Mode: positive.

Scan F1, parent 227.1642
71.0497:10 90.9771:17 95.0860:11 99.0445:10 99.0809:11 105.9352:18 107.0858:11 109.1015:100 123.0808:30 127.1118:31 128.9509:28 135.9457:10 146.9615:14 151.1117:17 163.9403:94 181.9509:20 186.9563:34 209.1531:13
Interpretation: Likely formula C13H22O3 ([M+H]+, ion C13H23O3+). RT = 2.1 min

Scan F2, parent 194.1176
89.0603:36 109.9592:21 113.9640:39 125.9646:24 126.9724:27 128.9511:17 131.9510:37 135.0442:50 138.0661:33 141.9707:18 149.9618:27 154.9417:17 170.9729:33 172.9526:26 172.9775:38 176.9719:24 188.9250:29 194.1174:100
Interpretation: Likely formula C11H15NO2 ([M+H]+, ion C11H16NO2+). Some main peaks are unassigned, so the spectrum may be mixed. RT = 2.0 min

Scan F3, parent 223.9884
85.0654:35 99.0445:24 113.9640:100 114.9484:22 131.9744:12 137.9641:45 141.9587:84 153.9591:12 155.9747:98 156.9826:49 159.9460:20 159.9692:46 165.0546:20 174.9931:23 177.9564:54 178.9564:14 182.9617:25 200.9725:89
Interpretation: Likely inorganic or metal-containing ion. (p = 0.80). RT = 2.0 min

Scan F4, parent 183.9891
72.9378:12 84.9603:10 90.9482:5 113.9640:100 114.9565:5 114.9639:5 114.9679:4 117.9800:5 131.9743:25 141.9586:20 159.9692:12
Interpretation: Likely inorganic or metal-containing ion. (p = 0.80). RT = 1.9 min

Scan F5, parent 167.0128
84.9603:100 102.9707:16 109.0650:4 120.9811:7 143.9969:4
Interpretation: Likely inorganic or metal-containing ion. (p = 0.80). RT = 2.0 min

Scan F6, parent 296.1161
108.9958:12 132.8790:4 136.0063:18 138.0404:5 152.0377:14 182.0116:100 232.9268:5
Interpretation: Likely formula C11H21NO6S ([M+H]+, ion C11H22NO6S+). Class: Carboxylic acids and derivatives. (p = 0.88). RT = 1.9 min.
Peak assignments: 108.9958 = C2H5O3S+; 136.0063 = C3H6NO3S+; 138.0404 = C3H8NO5+; 152.0377 = C4H10NO3S+; 182.0116 = C4H8NO5S+
Structure candidates for C11H21NO6S [M+H]+, most likely first: CCCCCC(=O)CC(NCCS(=O)(=O)O)C(=O)O (in silico) (0.19); something else (0.81)

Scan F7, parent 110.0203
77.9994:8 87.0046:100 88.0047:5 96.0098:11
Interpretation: Likely magnesium adduct ion: MgC2H4N3O+. This scan alone may not settle the call. (p = 0.89). RT = 1.9 min

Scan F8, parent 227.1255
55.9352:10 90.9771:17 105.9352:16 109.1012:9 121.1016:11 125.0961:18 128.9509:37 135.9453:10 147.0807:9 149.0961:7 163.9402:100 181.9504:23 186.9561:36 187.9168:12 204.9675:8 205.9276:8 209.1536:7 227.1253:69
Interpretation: Ion formula probably C10H20NaO4+. The call may need more than this one scan. Some main peaks are unassigned, so the spectrum may be mixed. RT = 2.0 min

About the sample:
Sample origin: Homo sapiens
Mass spectrometer: Q Exactive
Study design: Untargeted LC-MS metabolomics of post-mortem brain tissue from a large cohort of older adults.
Material: brain tissue
Title: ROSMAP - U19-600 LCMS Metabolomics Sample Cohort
